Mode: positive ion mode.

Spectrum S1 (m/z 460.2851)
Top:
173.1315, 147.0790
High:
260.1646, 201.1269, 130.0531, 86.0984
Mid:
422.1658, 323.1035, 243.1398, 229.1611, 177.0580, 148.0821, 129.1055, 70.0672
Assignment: Low-mass fragments fit 86.0984 C5H12N+, 70.0672 C4H8N+. Possible markers: 86.0984 (leucine or isoleucine immonium). Retention 3.0 min.

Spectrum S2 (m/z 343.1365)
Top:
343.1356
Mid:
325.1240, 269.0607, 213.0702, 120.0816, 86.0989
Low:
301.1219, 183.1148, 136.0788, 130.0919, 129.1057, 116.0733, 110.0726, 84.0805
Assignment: Mass differences fit H2O to 325.1240. Low-mass fragments fit 84.0805 C5H10N+. Retention 3.0 min.

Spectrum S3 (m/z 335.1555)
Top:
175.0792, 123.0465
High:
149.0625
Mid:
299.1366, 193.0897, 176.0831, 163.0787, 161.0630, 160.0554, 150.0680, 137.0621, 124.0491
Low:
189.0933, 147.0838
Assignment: Formula candidates: C16H23N4O2S+ (97% of fragment height). Retention 3.0 min.

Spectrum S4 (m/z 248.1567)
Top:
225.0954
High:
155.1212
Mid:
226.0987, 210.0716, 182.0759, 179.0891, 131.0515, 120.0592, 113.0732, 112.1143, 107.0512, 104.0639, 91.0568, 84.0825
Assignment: Low-mass fragments fit 113.0732 C5H9N2O+, 112.1143 C7H14N+, 84.0825 C5H10N+. Possible markers: 84.0825 (lysine or pipecolate immonium). Retention 3.1 min.

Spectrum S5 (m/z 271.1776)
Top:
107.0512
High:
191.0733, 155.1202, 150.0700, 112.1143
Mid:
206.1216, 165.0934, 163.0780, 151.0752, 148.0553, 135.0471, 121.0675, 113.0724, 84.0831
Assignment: Low-mass fragments fit 113.0724 C5H9N2O+, 112.1143 C7H14N+, 84.0831 C5H10N+. Possible markers: 84.0831 (lysine or pipecolate immonium). Retention 3.1 min.

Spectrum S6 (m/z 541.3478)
Top:
541.3472 [C30H45N4O5+ (precursor)], 191.0735
High:
377.2632 [C25H33N2O+]
Mid:
458.2725, 362.2493, 319.2080 [C23H27O+], 303.1757, 277.1936, 248.1328, 247.1447 [C14H19N2O2+], 206.1208 [C12H16NO2+], 192.0768, 129.1412 [C7H17N2+], 112.1142 [C7H14N+]
Assignment: Likely formula C30H44N4O5 ([M+H]+, ion C30H45N4O5+). (p = 0.85). Retention 3.1 min.

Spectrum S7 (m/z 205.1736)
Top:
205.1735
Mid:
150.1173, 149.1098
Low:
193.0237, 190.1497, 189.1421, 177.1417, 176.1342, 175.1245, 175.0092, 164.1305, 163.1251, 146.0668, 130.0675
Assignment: Mass differences fit C2H4 to 177.1417, C4H8 to 149.1098. Retention 3.1 min.

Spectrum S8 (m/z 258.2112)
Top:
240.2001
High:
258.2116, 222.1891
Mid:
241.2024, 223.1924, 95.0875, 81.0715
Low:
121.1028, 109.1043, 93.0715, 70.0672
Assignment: Mass differences fit H2O to 240.2001, 2 H2O to 222.1891. Low-mass fragments fit 95.0875 C7H11+. Retention 3.2 min.

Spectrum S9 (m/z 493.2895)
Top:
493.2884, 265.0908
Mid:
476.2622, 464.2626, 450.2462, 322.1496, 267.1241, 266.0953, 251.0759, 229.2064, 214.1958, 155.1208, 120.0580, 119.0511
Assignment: Mass differences fit NH3 to 476.2622. Retention 3.2 min.

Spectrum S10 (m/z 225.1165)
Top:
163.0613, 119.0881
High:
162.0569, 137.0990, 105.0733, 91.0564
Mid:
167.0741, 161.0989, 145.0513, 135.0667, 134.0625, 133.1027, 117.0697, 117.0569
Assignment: Mass differences fit CH2O2 + H2O to 161.0989. Retention 3.3 min.

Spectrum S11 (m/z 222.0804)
Top:
162.0579 [C6H12NO2S+]
Mid:
163.0613, 144.0473 [C6H10NOS+], 134.0628, 116.0512 [C8H6N+]
Low:
148.0430 [C5H10NO2S+]
Assignment: Likely formula C8H15NO4S ([M+H]+, ion C8H16NO4S+). This scan alone may not settle the call. (p = 0.75). Retention 3.3 min.

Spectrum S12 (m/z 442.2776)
Top:
206.1213 [C12H16NO2+]
Mid:
442.2773 [C25H36N3O4+ (precursor)], 425.2501 [C25H33N2O4+], 294.2226, 277.1962 [C21H25+], 276.2108 [C16H26N3O+], 220.1378, 207.1254, 205.1375, 149.0625 [C9H9O2+], 107.0511 [C7H7O+]
Low:
223.1491, 72.0828 [C4H10N+]
Assignment: Likely formula C25H35N3O4 ([M+H]+, ion C25H36N3O4+). Likely class: Phenols. (p = 0.87). Retention 3.3 min.
Structure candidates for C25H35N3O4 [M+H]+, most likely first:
  NCCCCN(CCCNC(=O)CCc1ccc(O)cc1)C(=O)CCc1ccc(O)cc1 (in silico), p=0.11
  O=C(CCc1ccc(O)cc1)NCCCCNCCCNC(=O)CCc1ccc(O)cc1 (in silico), p=0.05
  not listed, p=0.84

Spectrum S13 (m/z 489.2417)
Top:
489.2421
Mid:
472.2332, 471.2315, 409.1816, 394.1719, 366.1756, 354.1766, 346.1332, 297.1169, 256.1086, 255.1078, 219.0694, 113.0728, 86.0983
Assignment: Mass differences fit H2O to 471.2315. Low-mass fragments fit 113.0728 C5H9N2O+, 86.0983 C5H12N+. Possible markers: 86.0983 (leucine or isoleucine immonium). Formula candidates: C29H33N2O5+ (96% of fragment height). Retention 3.3 min.

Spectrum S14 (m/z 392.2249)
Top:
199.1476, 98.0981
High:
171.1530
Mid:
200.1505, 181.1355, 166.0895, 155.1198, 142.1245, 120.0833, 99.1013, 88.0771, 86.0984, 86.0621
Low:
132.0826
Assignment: Low-mass fragments fit 98.0981 C6H12N+, 88.0771 C4H10NO+, 86.0984 C5H12N+, 86.0621 C4H8NO+. Possible markers: 86.0984 (leucine or isoleucine immonium). Retention 3.3 min.

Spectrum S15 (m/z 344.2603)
Top:
229.1582 [C16H21O+], 86.0988 [C5H12N+]
High:
185.1677, 70.0674 [C4H8N+]
Mid:
237.1375, 233.1524 [C15H21O2+], 230.1613, 187.1475 [C14H19+], 183.1518, 132.1044 [C6H14NO2+], 131.0876 [C10H11+], 120.0820 [C8H10N+], 110.0724, 72.0821 [C4H10N+]
Assignment: Best ion formula, uncertain: C22H34NO2+. (p = 0.52). Retention 3.3 min.

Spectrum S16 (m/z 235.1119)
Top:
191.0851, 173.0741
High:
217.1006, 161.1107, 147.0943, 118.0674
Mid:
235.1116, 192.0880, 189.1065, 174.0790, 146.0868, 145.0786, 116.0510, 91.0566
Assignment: Mass differences fit H2O to 217.1006, CH2O2 to 189.1065, C2H2O3 to 161.1107. Formula candidates: C9H19N2O3S+ (87% of fragment height). Top candidate: [M+H]+ of C9H18N2O3S. Under C9H19N2O3S+: main product ions: 217.1006 C9H17N2O2S+, 191.0851 C7H15N2O2S+, 189.1065 C8H17N2OS+, 173.0741 C7H13N2OS+, 161.1107 C7H17N2S+, 116.0510 C8H6N+. Retention 3.4 min.

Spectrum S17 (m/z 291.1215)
Top:
170.0995, 144.0835
High:
146.0624
Mid:
188.0752 [C8H14NO2S+], 182.0996, 171.1025, 168.0837, 167.0758, 156.0838 [C8H14NS+], 155.0761, 153.0745 [C9H13S+], 150.0587 [C5H12NO2S+], 145.0874, 130.0672 [C9H8N+]
Assignment: Likely formula C15H18N2O2S ([M+H]+, ion C15H19N2O2S+). (p = 0.86). Retention 3.4 min.
Structure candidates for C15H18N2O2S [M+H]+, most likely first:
  CSCCC1NC(C(=O)O)Cc2c1[nH]c1ccccc21 (in silico), p=0.18
  not listed, p=0.82

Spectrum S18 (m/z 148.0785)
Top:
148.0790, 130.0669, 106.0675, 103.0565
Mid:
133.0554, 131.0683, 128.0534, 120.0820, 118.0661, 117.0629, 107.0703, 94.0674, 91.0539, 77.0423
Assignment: Mass differences fit C2H2O to 106.0675, CH3NO to 103.0565. Low-mass fragments fit 94.0674 C6H8N+. Retention 3.5 min.

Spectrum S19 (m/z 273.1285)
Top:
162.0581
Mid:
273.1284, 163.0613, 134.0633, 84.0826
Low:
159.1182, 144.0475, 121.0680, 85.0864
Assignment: Low-mass fragments fit 84.0826 C5H10N+. Possible markers: 84.0826 (lysine or pipecolate immonium). Formula candidates: C12H21N2O3S+ (76% of fragment height). Retention 3.5 min.

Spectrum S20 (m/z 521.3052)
Top:
231.1745, 118.0884 [C5H12NO2+]
High:
263.1437, 259.1702 [C17H23O2+], 116.0724 [C5H10NO2+]
Mid:
406.2375 [C21H32N3O5+], 239.1427, 233.1687 [C14H21N2O+], 232.1785, 229.1602 [C16H21O+], 211.1470, 128.0731 [C6H10NO2+], 120.0826 [C8H10N+], 100.0777 [C5H10NO+]
Assignment: Best ion formula, uncertain: C26H41N4O7+. (p = 0.51). Retention 3.6 min.

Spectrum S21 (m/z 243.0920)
Top:
198.0697 [C11H8N3O+], 172.0900 [C10H10N3+]
High:
243.0918 [C12H11N4O2+ (precursor)], 216.0808, 170.0747
Mid:
217.0829, 200.0851 [C11H10N3O+], 199.0723, 173.0923, 171.0770, 157.0677, 145.0789, 130.0674 [C9H8N+], 103.0564 [C8H7+]
Assignment: Likely lumichrome, Cc1cc2nc3[nH]c(=O)[nH]c(=O)c3nc2cc1C (C12H10N4O2, [M+H]+). Likely class: Pteridines and derivatives. (p = 0.89). Retention 3.7 min.
Structure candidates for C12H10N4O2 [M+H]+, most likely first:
  lumichrome, Cc1cc2nc3[nH]c(=O)[nH]c(=O)c3nc2cc1C, p=0.89
  not listed, p=0.11

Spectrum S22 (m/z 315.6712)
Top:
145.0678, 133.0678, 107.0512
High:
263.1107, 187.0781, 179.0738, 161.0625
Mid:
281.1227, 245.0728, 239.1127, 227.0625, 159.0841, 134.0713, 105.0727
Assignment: No confident match or formula. Retention 3.7 min.

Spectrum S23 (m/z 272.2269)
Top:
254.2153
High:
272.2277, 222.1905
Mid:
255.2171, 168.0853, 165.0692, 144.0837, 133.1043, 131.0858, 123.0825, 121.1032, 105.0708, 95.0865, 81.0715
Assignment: Mass differences fit H2O to 254.2153. Low-mass fragments fit 81.0715 C6H9+. Retention 3.7 min.

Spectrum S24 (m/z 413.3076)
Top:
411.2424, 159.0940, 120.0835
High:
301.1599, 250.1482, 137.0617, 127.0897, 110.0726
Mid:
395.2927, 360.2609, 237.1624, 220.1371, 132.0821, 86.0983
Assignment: Low-mass fragments fit 86.0983 C5H12N+. Possible markers: 86.0983 (leucine or isoleucine immonium). Retention 3.8 min.

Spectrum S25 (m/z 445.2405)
Top:
267.1748, 250.1481, 137.0621 [C8H9O2+]
Mid:
445.2401 [C24H33N2O6+ (precursor)], 268.1780, 251.1513, 179.0732 [C10H11O3+], 138.0658, 72.0825 [C4H10N+]
Assignment: [M+H]+ of C24H32N2O6; best candidate, uncertain: JBIR-94, COc1cc(CCC(=O)NCCCCNC(=O)CCc2ccc(O)c(OC)c2)ccc1O. Likely class: Phenols. (p = 0.69). Retention 3.9 min.
Structure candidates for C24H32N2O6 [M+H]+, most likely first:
  JBIR-94, COc1cc(CCC(=O)NCCCCNC(=O)CCc2ccc(O)c(OC)c2)ccc1O, p=0.69
  not listed, p=0.31

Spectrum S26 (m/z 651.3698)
Top:
387.1974, 359.2028, 341.1917
High:
500.2832, 482.2721, 452.2610 [C19H38N3O9+], 377.2135 [C20H29N2O5+], 369.1868, 360.2059, 339.1761, 311.1808, 282.1387, 264.1277, 229.1584
Assignment: Likely formula C32H50N4O10 ([M+H]+, ion C32H51N4O10+). This scan alone may not settle the call. (p = 0.75). Retention 3.9 min.
Structure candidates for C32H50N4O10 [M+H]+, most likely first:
  CC(C)CC(NC(=O)C(Cc1ccccc1)NCC(=O)C(O)C(O)C(O)CO)C(=O)NC(CC(C)C)C(=O)N1CCCC1C(=O)O (in silico), p=0.13
  not listed, p=0.87

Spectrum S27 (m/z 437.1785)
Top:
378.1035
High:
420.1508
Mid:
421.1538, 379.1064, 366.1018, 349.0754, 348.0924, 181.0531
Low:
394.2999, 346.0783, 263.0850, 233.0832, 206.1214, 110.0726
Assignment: Mass differences fit NH3 to 420.1508, C3H9N to 378.1035. Formula candidates: C24H26ClN4O2+ (91% of fragment height). Retention 3.9 min.

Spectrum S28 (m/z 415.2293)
Top:
250.1477, 237.1627, 220.1367 [C13H18NO2+], 137.0618 [C8H9O2+]
High:
413.2574, 267.1748, 149.0625 [C9H9O2+]
Mid:
415.2264 [C23H31N2O5+ (precursor)], 268.1774, 251.1530, 221.1400, 179.0730 [C10H11O3+], 138.0654, 121.0672 [C8H9O+]
Assignment: Likely formula C23H30N2O5 ([M+H]+, ion C23H31N2O5+). Likely class: Phenols. This scan alone may not settle the call. (p = 0.83). Retention 3.9 min.
Structure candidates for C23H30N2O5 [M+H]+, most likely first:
  COc1cc(CCC(=O)NCCCCNC(=O)CCc2ccc(O)cc2)ccc1O (in silico), p=0.15
  not listed, p=0.85

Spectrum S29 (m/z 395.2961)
Top:
377.2844 [C27H37O+], 359.2737 [C27H35+], 271.1760, 147.0823 [C10H11O+]
High:
377.2481, 360.2704, 342.2476, 243.1778 [C17H23O+], 215.1098 [C14H15O2+], 175.0797, 159.0855, 151.0777 [C9H11O2+], 121.1018 [C9H13+], 120.0829
Assignment: Best ion formula, uncertain: C27H39O2+. (p = 0.66). Retention 3.9 min.
Structure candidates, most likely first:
  Calcipotriol, C=C1C(=CC=C2CCCC3(C)C2CCC3C(C)C=CC(O)C2CC2)CC(O)CC1O as [M+H-H2O]+, p=0.35
  Cc1ccc(C(=O)C2CCC3C4CCC5CC(C)(O)CCC5C4CCC23C)cc1 as [M+H]+, p=0.04
  C=C1CCC(O)CC1=CC=C1CCCC2(C)C(C(C)CC#CC(C)(C)O)=CCC12 as [M+H]+, p=0.04
  not listed, p=0.57

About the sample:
Organism or sample type: Mus musculus
Acquired on: maXis
Preparation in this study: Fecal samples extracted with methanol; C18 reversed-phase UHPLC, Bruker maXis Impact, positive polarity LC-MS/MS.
Extract: methanol
Method: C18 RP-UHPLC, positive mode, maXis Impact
Material: feces
Study: SEED Mouse Fecal
